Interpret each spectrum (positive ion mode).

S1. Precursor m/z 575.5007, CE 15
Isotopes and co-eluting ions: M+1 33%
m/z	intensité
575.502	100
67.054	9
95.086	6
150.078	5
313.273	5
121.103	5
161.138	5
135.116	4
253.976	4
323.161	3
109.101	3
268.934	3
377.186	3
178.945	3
Ion formula probably C37H67O4+. A better scan would help confirm this. Eluted at 12.2 min.

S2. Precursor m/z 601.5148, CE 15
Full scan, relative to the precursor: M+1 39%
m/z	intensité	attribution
601.517	100	precursor
337.759	7
545.494	6	C36H65O3+ (loss of C3H4O)
109.102	6	C8H13+
469.824	5
95.085	4	C7H11+
341.089	4
69.070	4	C5H9+
448.172	3
97.099	3	C7H13+
91.052	3	C7H7+
175.146	3	C13H19+
136.123	2
509.473	2	C36H61O+ (loss of C3H8O3)
Ion formula probably C39H69O4+. A better scan would help confirm this. Estimated probability 0.74. Eluted at 12.2 min.

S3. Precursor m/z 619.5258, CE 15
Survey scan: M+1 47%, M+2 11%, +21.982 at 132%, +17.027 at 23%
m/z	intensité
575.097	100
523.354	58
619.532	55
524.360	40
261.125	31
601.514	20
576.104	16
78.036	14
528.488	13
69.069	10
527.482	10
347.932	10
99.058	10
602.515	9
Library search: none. Formula: undetermined. Neutral losses: H2O to 601.514. Eluted at 12.3 min.

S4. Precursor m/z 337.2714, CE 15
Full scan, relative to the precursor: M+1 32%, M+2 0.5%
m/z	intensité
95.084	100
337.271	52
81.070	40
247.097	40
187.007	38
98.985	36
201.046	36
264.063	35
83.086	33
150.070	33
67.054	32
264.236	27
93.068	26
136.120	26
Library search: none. Formula: undetermined. Eluted at 12.3 min.

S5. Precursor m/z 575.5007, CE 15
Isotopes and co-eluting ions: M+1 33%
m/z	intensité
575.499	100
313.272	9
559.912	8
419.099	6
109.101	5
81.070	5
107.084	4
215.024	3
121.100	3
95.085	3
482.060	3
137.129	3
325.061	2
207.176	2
Ion formula probably C37H67O4+. A better scan would help confirm this. Eluted at 12.3 min.

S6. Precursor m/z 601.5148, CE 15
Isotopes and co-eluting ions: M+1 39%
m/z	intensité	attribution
601.516	100	precursor
109.101	6	C8H13+
81.070	5	C6H9+
121.101	4	C9H13+
95.086	4	C7H11+
509.026	3
341.309	3
471.423	3	C32H55O2+
93.072	3
107.085	3	C8H11+
439.385	2
119.085	2	C9H11+
263.236	2	C18H31O+
527.475	2	C36H63O2+ (loss of C3H6O2)
Ion formula probably C39H69O4+. A better scan would help confirm this. Estimated probability 0.74. Eluted at 12.3 min.

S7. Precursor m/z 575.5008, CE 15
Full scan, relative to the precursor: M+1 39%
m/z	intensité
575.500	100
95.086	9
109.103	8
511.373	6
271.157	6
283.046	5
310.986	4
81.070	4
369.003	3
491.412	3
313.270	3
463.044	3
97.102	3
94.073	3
Ion formula probably C37H67O4+. A better scan would help confirm this. Eluted at 12.3 min.

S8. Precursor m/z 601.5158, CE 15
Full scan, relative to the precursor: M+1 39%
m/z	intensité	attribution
601.515	100	precursor
457.133	5
545.487	4	C36H65O3+ (loss of C3H4O)
332.269	3
119.086	3	C9H11+
81.071	3	C6H9+
121.103	2	C9H13+
95.085	2	C7H11+
67.055	2	C5H7+
327.138	2
221.081	2	C12H13O4+
159.120	2
109.101	2	C8H13+
302.290	2
Ion formula probably C39H69O4+. A better scan would help confirm this. Estimated probability 0.74. Eluted at 12.3 min.

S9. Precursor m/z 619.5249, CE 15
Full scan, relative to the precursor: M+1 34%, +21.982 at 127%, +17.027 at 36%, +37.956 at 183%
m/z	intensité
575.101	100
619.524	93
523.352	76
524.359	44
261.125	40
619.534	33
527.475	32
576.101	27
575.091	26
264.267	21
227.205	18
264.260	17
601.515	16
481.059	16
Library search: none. Formula: undetermined. Neutral losses: H2O to 601.515. Eluted at 12.3 min.

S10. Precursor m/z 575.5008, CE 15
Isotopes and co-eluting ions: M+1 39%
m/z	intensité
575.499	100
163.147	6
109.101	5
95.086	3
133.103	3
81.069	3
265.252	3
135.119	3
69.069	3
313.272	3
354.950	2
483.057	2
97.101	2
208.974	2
Ion formula probably C37H67O4+. A better scan would help confirm this. Eluted at 12.3 min.

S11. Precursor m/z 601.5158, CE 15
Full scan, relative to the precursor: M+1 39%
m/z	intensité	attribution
601.516	100	precursor
264.271	5
545.491	5	C36H65O3+ (loss of C3H4O)
319.262	4	C21H35O2+
265.249	4	C18H33O+
339.288	4	C21H39O3+
95.085	4	C7H11+
527.481	4	C36H63O2+ (loss of C3H6O2)
121.100	3	C9H13+
81.068	3	C6H9+
263.238	3	C18H31O+
91.053	3	C7H7+
135.117	3	C10H15+
120.091	2
Ion formula probably C39H69O4+. A better scan would help confirm this. Estimated probability 0.74. Eluted at 12.3 min.

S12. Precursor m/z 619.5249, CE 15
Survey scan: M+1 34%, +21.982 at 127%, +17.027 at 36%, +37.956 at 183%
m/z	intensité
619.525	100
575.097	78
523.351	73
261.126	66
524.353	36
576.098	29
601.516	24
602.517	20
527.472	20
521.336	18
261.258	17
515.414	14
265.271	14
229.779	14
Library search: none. Formula: undetermined. Neutral losses: H2O to 601.516. Eluted at 12.3 min.

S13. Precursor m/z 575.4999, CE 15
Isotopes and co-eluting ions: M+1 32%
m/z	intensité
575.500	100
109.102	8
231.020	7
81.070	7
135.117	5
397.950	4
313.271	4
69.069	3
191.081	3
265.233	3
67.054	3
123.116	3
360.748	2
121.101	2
Ion formula probably C37H67O4+. A better scan would help confirm this. Eluted at 12.3 min.

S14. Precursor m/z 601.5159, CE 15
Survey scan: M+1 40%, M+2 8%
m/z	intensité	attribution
601.516	100	precursor
129.158	15
93.071	5	C7H9+
135.116	5	C10H15+
109.100	4	C8H13+
545.491	4	C36H65O3+ (loss of C3H4O)
95.086	3	C7H11+
121.099	3	C9H13+
339.293	3
527.473	3
546.493	2
264.265	2
191.178	2	C14H23+
317.329	2
Ion formula probably C39H69O4+. A better scan would help confirm this. Estimated probability 0.74. Eluted at 12.3 min.

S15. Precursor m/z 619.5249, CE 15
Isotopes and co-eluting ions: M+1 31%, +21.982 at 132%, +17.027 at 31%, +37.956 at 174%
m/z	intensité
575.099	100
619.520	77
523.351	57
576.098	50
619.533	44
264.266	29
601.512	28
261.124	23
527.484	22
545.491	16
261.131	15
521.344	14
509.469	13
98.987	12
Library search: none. Formula: undetermined. Neutral losses: H2O to 601.512. Eluted at 12.3 min.

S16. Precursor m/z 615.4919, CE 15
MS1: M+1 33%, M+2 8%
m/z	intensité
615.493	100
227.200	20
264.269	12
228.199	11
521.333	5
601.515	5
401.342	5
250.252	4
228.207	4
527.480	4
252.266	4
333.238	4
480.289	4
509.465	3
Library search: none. Formula: undetermined. Eluted at 12.3 min.

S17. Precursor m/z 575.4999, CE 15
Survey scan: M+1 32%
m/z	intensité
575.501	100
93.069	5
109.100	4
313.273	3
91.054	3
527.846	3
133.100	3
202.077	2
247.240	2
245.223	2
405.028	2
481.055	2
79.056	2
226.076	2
Ion formula probably C37H67O4+. A better scan would help confirm this. Eluted at 12.4 min.

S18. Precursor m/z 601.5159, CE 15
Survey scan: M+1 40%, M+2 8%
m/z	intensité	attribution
601.515	100	precursor
95.086	6	C7H11+
545.489	6	C36H65O3+ (loss of C3H4O)
546.498	5
161.133	4	C12H17+
121.101	4	C9H13+
109.100	4	C8H13+
263.230	4
81.070	4	C6H9+
332.976	3
503.447	3	C33H59O3+ (loss of C6H10O)
185.132	3	C14H17+
97.101	2	C7H13+
105.071	2	C8H9+
Ion formula probably C39H69O4+. A better scan would help confirm this. Estimated probability 0.74. Eluted at 12.4 min.

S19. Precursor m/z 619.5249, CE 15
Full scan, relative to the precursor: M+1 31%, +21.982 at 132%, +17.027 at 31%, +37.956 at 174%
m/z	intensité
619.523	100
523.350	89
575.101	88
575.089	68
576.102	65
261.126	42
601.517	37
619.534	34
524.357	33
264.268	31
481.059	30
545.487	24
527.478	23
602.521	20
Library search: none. Formula: undetermined. Neutral losses: H2O to 601.517. Eluted at 12.4 min.

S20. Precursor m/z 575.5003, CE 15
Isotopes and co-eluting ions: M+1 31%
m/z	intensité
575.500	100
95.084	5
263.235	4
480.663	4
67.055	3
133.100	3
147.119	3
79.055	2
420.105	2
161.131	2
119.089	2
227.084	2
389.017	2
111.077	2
Ion formula probably C37H67O4+. A better scan would help confirm this. Eluted at 12.4 min.

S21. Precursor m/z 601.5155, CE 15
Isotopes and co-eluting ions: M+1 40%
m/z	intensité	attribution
601.518	100	precursor
163.149	6	C12H19+
135.116	5	C10H15+
121.099	4
374.024	4
164.153	3
109.102	3	C8H13+
133.100	3	C10H13+
95.086	3	C7H11+
341.093	3
289.135	3
91.054	2	C7H7+
467.025	2
546.500	2
Ion formula probably C39H69O4+. A better scan would help confirm this. Estimated probability 0.74. Eluted at 12.4 min.

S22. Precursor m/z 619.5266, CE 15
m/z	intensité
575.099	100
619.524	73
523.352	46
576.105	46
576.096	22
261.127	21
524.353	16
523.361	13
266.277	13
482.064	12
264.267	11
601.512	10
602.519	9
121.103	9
Ion formula probably C39H71O5+. Another ion of the same compound would help confirm this. Much of the strong signal is not assigned to this ion. The spectrum may be mixed. Eluted at 12.4 min.

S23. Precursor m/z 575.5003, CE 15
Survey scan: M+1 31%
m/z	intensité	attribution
575.500	100	precursor
81.070	6	C6H9+
263.232	5
67.054	4	C5H7+
109.100	4	C8H13+
95.086	4	C7H11+
97.103	4	C7H13+
119.084	3	C9H11+
79.054	3	C6H7+
163.146	3	C12H19+
123.118	3	C9H15+
228.132	3
313.269	3	C19H37O3+
135.117	3	C10H15+
Ion formula probably C37H67O4+. A better scan would help confirm this. Estimated probability 0.78. Eluted at 12.4 min.

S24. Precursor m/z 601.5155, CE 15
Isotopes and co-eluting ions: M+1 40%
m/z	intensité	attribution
601.516	100	precursor
81.069	6	C6H9+
95.086	6	C7H11+
109.101	4	C8H13+
133.101	4	C10H13+
93.070	3	C7H9+
527.475	3	C36H63O2+ (loss of C3H6O2)
586.399	3
245.226	3	C18H29+
80.059	2
105.070	2	C8H9+
264.062	2
192.043	2
79.054	2	C6H7+
Ion formula probably C39H69O4+. A better scan would help confirm this. Estimated probability 0.74. Eluted at 12.4 min.

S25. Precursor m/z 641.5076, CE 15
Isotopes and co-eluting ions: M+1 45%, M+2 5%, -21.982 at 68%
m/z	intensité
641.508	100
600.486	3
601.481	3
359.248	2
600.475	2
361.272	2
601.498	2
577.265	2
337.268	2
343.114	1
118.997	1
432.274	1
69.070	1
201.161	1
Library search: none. Formula: undetermined. Eluted at 12.4 min.

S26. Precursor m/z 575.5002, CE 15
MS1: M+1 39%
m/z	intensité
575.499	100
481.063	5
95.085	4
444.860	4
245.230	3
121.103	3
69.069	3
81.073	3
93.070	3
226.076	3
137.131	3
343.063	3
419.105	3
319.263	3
Ion formula probably C37H67O4+. A better scan would help confirm this. Eluted at 12.4 min.

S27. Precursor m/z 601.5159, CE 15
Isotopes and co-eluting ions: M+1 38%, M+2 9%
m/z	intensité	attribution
601.517	100	precursor
121.101	5	C9H13+
545.489	4	C36H65O3+ (loss of C3H4O)
67.054	3	C5H7+
546.490	3
95.085	3	C7H11+
163.149	3	C12H19+
215.141	3	C15H19O+
546.501	3
133.102	2	C10H13+
107.086	2	C8H11+
340.289	2
421.326	2	C26H45O4+
175.150	2
Ion formula probably C39H69O4+. A better scan would help confirm this. Estimated probability 0.74. Eluted at 12.4 min.

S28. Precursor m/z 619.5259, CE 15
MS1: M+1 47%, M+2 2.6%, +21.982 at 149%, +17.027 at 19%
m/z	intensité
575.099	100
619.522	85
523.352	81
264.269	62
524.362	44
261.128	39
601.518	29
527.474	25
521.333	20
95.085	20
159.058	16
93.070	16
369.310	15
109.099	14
Ion formula probably C39H71O5+. Another ion of the same compound would help confirm this. Much of the strong signal is not assigned to this ion. Eluted at 12.4 min.

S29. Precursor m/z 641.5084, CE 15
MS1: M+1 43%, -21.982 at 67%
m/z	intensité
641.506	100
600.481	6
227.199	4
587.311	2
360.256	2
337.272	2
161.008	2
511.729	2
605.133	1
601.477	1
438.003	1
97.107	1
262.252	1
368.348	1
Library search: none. Formula: undetermined. Eluted at 12.4 min.

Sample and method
Mass spectrometer: Waters SYNAPT G2-S
